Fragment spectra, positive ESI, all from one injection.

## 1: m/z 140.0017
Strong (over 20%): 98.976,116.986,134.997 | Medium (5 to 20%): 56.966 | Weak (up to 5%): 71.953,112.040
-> Reads as inorganic or metal-containing ion. RT = 1157 s

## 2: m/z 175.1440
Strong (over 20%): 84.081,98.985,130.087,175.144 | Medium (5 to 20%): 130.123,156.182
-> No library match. No confident formula. Fragments with one fitting formula: 84.081 C5H10N+. RT = 1137 s

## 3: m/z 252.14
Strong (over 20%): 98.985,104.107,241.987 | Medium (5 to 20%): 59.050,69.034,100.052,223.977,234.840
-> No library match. No confident formula. Fragments with one fitting formula: 69.034 C4H5O+, 59.050 C3H7O+. RT = 1165 s

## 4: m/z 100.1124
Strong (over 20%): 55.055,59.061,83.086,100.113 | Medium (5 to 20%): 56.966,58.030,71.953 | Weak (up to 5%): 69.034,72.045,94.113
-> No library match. No confident formula. Fragments with one fitting formula: 83.086 C6H11+, 55.055 C4H7+. RT = 1167 s

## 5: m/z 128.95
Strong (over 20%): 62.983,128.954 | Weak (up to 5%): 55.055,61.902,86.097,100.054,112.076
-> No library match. No confident formula. RT = 1170 s

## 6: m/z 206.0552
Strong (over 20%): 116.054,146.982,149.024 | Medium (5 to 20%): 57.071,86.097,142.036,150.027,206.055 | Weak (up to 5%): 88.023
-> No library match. No confident formula. RT = 1154 s

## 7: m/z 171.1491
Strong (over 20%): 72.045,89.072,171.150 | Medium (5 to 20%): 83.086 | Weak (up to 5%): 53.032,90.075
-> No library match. No confident formula. Fragments with one fitting formula: 89.072 C3H9N2O+, 83.086 C6H11+, 72.045 C3H6NO+. RT = 1177 s

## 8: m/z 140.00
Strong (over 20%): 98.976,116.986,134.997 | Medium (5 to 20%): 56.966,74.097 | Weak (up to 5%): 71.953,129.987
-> Reads as inorganic or metal-containing ion. RT = 1145 s

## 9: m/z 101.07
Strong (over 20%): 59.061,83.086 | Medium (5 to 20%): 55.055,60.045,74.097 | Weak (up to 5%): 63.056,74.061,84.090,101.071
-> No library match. No confident formula. Fragments with one fitting formula: 60.045 C2H6NO+, 59.061 C2H7N2+, 55.055 C4H7+. RT = 1193 s

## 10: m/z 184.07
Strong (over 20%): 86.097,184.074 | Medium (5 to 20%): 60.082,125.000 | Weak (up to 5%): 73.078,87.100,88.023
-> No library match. No confident formula. Fragments with one fitting formula: 60.082 C3H10N+. RT = 1175 s

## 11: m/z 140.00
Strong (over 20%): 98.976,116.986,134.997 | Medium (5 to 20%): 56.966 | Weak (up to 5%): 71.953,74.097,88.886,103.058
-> Reads as inorganic or metal-containing ion. RT = 1178 s

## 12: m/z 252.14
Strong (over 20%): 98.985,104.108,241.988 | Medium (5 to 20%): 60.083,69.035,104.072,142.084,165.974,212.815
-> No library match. No confident formula. Fragments with one fitting formula: 104.108 C5H14NO+, 69.035 C4H5O+. RT = 1144 s

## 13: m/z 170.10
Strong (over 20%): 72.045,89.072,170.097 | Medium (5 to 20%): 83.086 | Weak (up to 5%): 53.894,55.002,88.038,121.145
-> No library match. No confident formula. Fragments with one fitting formula: 89.072 C3H9N2O+, 83.086 C6H11+. RT = 1180 s

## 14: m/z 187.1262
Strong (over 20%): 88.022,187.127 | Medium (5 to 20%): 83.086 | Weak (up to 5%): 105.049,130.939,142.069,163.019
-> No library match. No confident formula. Fragments with one fitting formula: 83.086 C6H11+. RT = 1138 s

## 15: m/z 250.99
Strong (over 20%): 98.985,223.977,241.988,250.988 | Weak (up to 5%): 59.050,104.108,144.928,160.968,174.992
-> Reads as inorganic or metal-containing ion. RT = 1173 s

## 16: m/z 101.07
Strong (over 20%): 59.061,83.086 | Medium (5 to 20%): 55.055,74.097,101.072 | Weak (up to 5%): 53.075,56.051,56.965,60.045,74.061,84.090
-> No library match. No confident formula. Fragments with one fitting formula: 59.061 C2H7N2+, 55.055 C4H7+. RT = 1171 s

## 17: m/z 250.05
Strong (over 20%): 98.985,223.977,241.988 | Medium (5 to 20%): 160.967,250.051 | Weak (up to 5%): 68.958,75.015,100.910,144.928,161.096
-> Reads as inorganic or metal-containing ion. RT = 1163 s

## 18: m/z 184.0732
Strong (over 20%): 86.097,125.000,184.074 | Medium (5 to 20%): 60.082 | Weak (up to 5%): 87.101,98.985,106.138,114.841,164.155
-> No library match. No confident formula. Fragments with one fitting formula: 86.097 C5H12N+, 60.082 C3H10N+. RT = 1165 s

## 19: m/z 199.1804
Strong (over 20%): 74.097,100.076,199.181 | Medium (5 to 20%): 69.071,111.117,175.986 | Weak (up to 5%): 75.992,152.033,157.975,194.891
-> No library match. No confident formula. Fragments with one fitting formula: 111.117 C8H15+, 100.076 C5H10NO+, 74.097 C4H12N+, 69.071 C5H9+. RT = 1144 s

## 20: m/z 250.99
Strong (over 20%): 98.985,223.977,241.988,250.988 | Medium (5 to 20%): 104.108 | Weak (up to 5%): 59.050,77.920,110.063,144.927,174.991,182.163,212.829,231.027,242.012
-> Reads as inorganic or metal-containing ion. RT = 1141 s

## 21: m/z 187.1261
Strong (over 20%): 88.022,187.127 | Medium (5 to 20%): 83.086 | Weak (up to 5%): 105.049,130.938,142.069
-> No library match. No confident formula. Fragments with one fitting formula: 83.086 C6H11+. RT = 1170 s

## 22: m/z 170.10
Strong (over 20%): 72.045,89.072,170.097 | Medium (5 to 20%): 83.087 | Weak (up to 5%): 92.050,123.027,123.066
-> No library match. No confident formula. Fragments with one fitting formula: 83.087 C6H11+. RT = 1147 s

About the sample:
Source: Microbacterium_sp
Mass spectrometer: Q Exactive
Study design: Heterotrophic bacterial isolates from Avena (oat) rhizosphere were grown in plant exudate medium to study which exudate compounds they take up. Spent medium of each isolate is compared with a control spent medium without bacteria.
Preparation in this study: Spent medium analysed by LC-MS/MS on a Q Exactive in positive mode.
Method: Q Exactive, positive mode, LC-MS/MS
Material: spent medium
Treatment: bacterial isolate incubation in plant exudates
Strain: URHA0036
Dataset: Avena isolates exudates uptake
